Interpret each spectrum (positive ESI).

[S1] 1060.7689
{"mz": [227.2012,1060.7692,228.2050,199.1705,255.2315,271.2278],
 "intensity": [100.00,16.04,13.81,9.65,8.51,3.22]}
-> C54H110NO18+; most likely C54H106O18 as [M+NH4]+. No structure assigned. Confidence 0.74. It comes off at 516 s.
Candidates for C54H106O18 [M+NH4]+, with the chance of each: CCCCCCCCCCCC(=O)OCCOCCOCCOCCOCCOCCOCCOCCOCCOCCOCCOCCOCCOCCOCCOC(=O)CCCCCCCCCCC (in silico), p=12% | CCCCCCCCCCCCCC(=O)OCCOCCOCCOCCOCCOCCOCCOCCOCCOCCOCCOCCOCCOCCOCCOC(=O)CCCCCCCCC (in silico), p=5% | other, p=83%
Peaks: 1060.7692 precursor | 255.2315 C16H31O2+ | 227.2012 C14H27O2+ | 199.1705 C12H23O2+

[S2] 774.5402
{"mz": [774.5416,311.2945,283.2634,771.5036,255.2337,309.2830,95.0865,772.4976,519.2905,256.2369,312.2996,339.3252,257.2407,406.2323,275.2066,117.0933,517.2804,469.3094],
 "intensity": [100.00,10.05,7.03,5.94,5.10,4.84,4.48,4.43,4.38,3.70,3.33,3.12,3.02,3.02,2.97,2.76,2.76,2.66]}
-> Low-mass fragments fit 95.0865 C7H11+. It comes off at 508 s.

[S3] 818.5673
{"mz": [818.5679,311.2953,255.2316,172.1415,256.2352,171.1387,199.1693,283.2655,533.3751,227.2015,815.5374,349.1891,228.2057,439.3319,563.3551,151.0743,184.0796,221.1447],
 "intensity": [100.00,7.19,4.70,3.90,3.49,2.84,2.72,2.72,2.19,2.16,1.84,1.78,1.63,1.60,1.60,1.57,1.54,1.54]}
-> Low-mass fragments fit 171.1387 C10H19O2+. It comes off at 504 s.

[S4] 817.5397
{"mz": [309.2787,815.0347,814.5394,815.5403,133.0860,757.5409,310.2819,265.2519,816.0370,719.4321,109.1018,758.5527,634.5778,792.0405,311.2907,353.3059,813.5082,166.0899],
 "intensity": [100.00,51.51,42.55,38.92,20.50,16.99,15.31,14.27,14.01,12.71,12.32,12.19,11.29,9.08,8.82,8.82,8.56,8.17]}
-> Low-mass fragments fit 109.1018 C8H13+. It comes off at 530 s.

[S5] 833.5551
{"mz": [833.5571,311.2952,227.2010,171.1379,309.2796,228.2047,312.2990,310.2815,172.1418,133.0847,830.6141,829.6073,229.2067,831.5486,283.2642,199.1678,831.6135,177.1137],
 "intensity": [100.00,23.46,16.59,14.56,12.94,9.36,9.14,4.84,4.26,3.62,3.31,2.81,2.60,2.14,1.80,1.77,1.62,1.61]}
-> Tentatively CCCCCCCCCCCC(=O)OCCOCCOCCOCCOCCOCCOCCOCCOCCOCCOCCOC(=O)CCCCCCC or a related isomer (C42H82O14, [M+Na]+). Another ion of the same compound would help confirm this. Confidence 0.58. It comes off at 476 s.
Peaks: 833.5571 precursor | 311.2952 C20H39O2+ | 309.2796 C20H37O2+ | 283.2642 C18H35O2+ | 227.2010 C14H27O2+ | 171.1379 C10H19O2+

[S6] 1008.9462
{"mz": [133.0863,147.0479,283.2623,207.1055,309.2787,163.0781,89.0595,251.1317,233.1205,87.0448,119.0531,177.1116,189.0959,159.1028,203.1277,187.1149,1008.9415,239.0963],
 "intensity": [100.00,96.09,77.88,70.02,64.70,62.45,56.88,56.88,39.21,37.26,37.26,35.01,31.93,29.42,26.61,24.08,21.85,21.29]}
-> Low-mass fragments fit 133.0863 C6H13O3+, 89.0595 C4H9O2+, 87.0448 C4H7O2+. It comes off at 586 s.

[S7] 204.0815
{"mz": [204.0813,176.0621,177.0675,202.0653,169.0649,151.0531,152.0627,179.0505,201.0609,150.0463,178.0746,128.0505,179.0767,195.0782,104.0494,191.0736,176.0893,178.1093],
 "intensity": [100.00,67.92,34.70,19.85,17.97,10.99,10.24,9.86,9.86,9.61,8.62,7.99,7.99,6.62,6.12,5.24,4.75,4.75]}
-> No annotation. It comes off at 434 s.

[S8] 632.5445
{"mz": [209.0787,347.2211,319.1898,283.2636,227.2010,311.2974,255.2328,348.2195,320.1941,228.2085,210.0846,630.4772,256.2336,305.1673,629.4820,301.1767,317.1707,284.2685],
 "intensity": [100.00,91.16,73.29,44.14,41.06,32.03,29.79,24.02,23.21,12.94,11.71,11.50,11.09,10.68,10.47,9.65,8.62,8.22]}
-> Unassigned. It comes off at 594 s.

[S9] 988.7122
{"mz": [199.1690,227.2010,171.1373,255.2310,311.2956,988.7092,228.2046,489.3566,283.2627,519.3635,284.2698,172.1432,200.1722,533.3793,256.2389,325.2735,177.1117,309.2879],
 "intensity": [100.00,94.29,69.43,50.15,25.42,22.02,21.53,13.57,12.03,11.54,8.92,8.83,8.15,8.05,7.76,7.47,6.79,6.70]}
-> Ion formula probably C50H102NO17+. Confidence 0.75. It comes off at 495 s.
Candidates for C50H98O17 [M+NH4]+, with the chance of each: CCCCCCCCCCCC(=O)OCCOCCOCCOCCOCCOCCOCCOCCOCCOCCOCCOCCOCCOCCOC(=O)CCCCCCCCC (in silico), p=16% | other, p=84%
Peaks: 988.7092 precursor | 519.3635 C38H47O+ | 489.3566 C30H49O5+ | 325.2735 C20H37O3+ | 311.2956 C20H39O2+ | 283.2627 C18H35O2+ | 255.2310 C16H31O2+ | 227.2010 C14H27O2+ | 199.1690 C12H23O2+ | 177.1117 C8H17O4+ | 171.1373 C10H19O2+

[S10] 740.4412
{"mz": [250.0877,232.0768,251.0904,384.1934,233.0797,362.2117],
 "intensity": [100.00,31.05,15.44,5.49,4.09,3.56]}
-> Ion formula probably C48H58N3O4+. Another ion of the same compound would help confirm this. Confidence 0.87. It comes off at 434 s.
Peaks: 384.1934 C21H26N3O4+ | 250.0877 C16H12NO2+ | 232.0768 C16H10NO+

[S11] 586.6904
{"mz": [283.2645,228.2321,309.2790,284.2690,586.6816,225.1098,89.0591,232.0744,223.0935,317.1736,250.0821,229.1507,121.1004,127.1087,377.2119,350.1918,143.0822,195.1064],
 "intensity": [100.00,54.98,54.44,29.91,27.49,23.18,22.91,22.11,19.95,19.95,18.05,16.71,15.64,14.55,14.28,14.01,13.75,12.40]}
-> Low-mass fragments fit 121.1004 C9H13+, 89.0591 C4H9O2+. It comes off at 435 s.

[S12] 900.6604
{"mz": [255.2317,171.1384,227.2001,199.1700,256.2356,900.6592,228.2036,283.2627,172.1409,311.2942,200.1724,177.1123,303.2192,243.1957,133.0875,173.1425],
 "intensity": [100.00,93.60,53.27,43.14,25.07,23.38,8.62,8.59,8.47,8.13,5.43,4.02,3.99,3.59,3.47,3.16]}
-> C46H94NO15+; most likely C46H90O15 as [M+NH4]+. No structure assigned. Confidence 0.89. It comes off at 500 s.
Candidates for C46H90O15 [M+NH4]+, with the chance of each: CCCCCCCCCCCCCC(=O)OCCOCCOCCOCCOCCOCCOCCOCCOCCOCCOCCOCCOC(=O)CCCCCCC (in silico), p=22% | other, p=78%
Peaks: 900.6592 precursor | 311.2942 C20H39O2+ | 283.2627 C18H35O2+ | 255.2317 C16H31O2+ | 227.2001 C14H27O2+ | 199.1700 C12H23O2+ | 177.1123 C8H17O4+ | 171.1384 C10H19O2+

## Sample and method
Sample origin: Homo sapiens
Instrument: maXis
Preparation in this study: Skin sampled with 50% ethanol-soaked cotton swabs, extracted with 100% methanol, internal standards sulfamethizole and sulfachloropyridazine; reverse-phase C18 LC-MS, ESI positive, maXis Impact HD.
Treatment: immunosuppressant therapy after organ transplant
Clinical group: transplant recipients, chronic illness
Extract: methanol 100%
Method: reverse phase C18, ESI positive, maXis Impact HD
Material: face skin swab
Side: Right
Time: lab visit
Title: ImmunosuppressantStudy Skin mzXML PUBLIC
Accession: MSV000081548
